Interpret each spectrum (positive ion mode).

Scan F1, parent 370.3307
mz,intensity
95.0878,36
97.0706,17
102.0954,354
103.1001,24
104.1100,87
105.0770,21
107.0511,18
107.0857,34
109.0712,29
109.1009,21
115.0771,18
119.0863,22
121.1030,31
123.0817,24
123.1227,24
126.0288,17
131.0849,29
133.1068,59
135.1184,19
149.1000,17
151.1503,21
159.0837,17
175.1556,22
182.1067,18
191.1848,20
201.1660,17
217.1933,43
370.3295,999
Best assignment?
Ion formula probably C22H44NO3+. Observed at 5.5 min.

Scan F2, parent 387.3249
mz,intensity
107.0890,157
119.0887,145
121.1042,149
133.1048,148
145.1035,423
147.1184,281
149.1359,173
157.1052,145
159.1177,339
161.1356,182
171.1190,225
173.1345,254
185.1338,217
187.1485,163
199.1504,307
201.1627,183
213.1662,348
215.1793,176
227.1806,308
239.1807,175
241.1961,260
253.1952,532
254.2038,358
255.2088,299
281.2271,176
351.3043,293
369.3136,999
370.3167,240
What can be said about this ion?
Likely formula C26H46O4 ([M+H-2H2O]+, ion C26H43O2+). Some main peaks are unassigned, so the spectrum may be mixed. Observed at 5.5 min.

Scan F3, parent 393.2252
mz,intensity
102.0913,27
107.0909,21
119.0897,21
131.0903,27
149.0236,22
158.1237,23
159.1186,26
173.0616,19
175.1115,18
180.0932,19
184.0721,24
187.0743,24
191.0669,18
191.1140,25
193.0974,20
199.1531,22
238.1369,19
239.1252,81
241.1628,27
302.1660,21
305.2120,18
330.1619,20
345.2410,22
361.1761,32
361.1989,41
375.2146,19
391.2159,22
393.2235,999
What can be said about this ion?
Precursor loses H2O to 375.2146, CH4O to 361.1989. Observed at 5.6 min.

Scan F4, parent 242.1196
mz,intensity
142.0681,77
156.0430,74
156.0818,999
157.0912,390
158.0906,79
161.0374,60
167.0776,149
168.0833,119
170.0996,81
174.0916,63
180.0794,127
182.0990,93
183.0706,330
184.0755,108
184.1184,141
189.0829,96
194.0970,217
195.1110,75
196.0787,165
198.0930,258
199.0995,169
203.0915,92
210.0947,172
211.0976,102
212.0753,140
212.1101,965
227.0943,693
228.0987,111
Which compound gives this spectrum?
Precursor loses CH2O to 212.1101, CH4O to 210.0947, C2H6O to 196.0787. Observed at 5.6 min.

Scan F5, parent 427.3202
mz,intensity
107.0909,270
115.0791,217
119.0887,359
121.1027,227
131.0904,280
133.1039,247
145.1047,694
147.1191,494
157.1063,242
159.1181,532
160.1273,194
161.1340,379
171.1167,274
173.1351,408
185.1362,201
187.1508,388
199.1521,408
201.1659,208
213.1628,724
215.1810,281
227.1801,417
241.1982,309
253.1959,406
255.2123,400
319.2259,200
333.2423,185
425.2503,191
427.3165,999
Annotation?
Ion formula C28H43O3+; adduct and structure open. A better scan would help confirm this. Some main peaks are unassigned, so the spectrum may be mixed. Observed at 5.7 min.

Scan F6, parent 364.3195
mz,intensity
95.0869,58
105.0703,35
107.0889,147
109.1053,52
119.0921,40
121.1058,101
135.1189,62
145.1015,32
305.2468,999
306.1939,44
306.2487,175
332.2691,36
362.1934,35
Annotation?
Precursor loses C3H9N to 305.2468. By mass alone: 95.0869 C7H11+. Candidate ion formulas, none certain: C23H42NO2+ 0.33. Observed at 5.7 min.

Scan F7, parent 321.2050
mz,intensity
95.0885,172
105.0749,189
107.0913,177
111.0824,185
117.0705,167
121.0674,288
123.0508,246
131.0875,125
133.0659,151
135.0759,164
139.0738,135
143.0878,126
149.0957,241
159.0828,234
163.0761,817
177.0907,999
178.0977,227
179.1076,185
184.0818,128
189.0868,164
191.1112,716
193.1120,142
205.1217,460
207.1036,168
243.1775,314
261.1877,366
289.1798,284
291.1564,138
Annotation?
Ion formula C19H29O4+; adduct and structure open. Some main peaks are unassigned, so the spectrum may be mixed. Observed at 5.7 min.

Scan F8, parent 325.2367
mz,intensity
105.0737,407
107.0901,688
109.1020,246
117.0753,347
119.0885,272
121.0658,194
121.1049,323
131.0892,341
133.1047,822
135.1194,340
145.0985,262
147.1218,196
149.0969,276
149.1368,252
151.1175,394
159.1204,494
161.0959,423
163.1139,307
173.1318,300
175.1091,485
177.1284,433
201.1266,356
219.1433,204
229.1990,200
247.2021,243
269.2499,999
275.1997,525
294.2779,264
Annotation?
Ion formula probably C19H33O4+. Some main peaks are unassigned, so the spectrum may be mixed. Observed at 5.8 min.

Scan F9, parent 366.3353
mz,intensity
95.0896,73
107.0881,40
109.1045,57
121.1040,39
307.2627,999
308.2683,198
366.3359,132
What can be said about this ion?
Precursor loses C3H9N to 307.2627. Candidate ion formulas, none certain: C23H44NO2+ 0.60. If right, neutral C23H43NO2, [M+H]+. Observed at 5.9 min.

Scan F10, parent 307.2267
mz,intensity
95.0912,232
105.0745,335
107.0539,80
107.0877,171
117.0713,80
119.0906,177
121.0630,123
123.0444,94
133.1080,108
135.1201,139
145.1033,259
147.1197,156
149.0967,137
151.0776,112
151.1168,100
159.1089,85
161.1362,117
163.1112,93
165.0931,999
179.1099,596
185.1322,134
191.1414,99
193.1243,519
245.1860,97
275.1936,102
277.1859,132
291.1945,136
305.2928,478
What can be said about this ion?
Ion formula probably C19H31O3+. A better scan would help confirm this. Some main peaks are unassigned, so the spectrum may be mixed. Observed at 5.9 min.

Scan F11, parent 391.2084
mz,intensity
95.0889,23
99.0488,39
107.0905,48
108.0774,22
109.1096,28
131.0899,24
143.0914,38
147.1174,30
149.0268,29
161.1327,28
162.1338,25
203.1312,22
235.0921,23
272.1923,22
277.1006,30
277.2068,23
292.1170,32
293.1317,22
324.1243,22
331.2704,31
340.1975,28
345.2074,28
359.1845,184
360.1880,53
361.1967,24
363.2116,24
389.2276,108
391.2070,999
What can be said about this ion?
Ion formula probably C20H32NaO6+. Observed at 5.9 min.

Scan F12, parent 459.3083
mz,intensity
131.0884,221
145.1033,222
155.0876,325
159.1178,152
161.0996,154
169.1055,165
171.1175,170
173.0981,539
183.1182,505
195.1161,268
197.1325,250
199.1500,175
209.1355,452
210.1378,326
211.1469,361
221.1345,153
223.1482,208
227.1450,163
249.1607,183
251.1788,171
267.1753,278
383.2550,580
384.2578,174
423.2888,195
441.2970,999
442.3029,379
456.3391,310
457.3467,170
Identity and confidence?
Ion formula probably C28H43O5+. Observed at 6.0 min.
Peak formulas, by exact mass: 441.2970 C28H41O4+; 423.2888 C28H39O3+; 383.2550 C25H35O3+; 267.1753 C19H23O+; 251.1788 C19H23+; 223.1482 C17H19+; 211.1469 C16H19+; 197.1325 C15H17+; 195.1161 C15H15+; 183.1182 C14H15+; 171.1175 C13H15+; 159.1178 C12H15+

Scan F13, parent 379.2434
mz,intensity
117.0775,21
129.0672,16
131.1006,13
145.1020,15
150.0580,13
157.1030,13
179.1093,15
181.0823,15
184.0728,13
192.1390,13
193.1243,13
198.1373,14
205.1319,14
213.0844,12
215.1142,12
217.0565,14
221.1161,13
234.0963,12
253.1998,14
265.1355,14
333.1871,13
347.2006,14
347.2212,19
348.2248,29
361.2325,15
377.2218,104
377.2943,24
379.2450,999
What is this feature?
Ion formula C20H36NaO5+; adduct and structure open. Another ion of the same compound would help confirm this. Observed at 6.1 min.

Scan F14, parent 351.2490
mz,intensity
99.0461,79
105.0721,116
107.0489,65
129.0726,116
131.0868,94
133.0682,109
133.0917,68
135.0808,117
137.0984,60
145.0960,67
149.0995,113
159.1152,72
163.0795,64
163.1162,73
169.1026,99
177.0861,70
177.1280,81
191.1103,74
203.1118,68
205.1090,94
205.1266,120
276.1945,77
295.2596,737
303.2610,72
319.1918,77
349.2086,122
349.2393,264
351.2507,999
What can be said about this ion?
Ion formula probably C19H36NaO4+. Another ion of the same compound would help confirm this. Observed at 6.1 min.

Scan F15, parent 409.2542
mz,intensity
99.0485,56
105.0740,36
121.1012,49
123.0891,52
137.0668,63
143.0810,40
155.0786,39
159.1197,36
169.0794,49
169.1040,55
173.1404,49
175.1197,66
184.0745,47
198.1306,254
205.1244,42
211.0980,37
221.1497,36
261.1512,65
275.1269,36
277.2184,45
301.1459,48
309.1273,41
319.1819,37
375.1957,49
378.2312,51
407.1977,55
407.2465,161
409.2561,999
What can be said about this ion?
By mass alone: 121.1012 C9H13+. Observed at 6.2 min.

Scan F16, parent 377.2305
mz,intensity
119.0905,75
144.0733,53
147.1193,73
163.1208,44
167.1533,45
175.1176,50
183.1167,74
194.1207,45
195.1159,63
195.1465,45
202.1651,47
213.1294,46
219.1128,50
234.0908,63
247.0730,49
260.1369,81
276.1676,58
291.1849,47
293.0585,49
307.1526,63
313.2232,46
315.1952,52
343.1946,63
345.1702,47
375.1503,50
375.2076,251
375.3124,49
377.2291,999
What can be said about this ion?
Ion formula probably C20H34NaO5+. A better scan would help confirm this. Observed at 6.3 min.

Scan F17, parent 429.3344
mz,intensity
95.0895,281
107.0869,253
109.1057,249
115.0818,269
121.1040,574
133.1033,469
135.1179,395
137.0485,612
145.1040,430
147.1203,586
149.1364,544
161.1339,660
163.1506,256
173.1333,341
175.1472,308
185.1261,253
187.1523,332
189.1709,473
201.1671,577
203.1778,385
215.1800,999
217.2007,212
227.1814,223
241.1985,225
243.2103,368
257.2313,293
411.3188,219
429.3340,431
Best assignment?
Ion formula C28H45O3+; adduct and structure open. A better scan would help confirm this. Some main peaks are unassigned, so the spectrum may be mixed. Observed at 6.4 min.

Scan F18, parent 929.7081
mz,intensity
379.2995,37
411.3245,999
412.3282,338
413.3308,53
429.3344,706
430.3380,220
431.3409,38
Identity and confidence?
Ion formula probably C56H97O10+. Observed at 6.5 min.
Peak formulas, by exact mass: 429.3344 C28H45O3+; 411.3245 C28H43O2+
Candidates for C28H48O5 [2M+H]+, with the chance of each: COC(=O)C(C)CCCC(C)C1CCC2C3C(O)CC4CC(O)CCC4(C)C3CC(O)C12C: 14%; other: 86%

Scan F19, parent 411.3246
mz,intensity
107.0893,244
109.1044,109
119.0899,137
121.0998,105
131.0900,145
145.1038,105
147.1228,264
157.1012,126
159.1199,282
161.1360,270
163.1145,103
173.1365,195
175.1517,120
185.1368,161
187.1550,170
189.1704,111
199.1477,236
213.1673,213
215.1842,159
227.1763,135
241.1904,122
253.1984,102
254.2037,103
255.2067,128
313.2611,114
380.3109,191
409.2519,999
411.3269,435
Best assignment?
Ion formula probably C23H43N2O4+. A better scan would help confirm this. Some main peaks are unassigned, so the spectrum may be mixed. Observed at 6.5 min.

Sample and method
Source given for the study: animalia
Acquired on: maXis
Preparation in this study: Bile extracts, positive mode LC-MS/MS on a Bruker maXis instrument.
Run details: method: positive mode LC-MS/MS, maXis; material: bile
Data set: Bile Extracts from over 1600 animals Positive mode
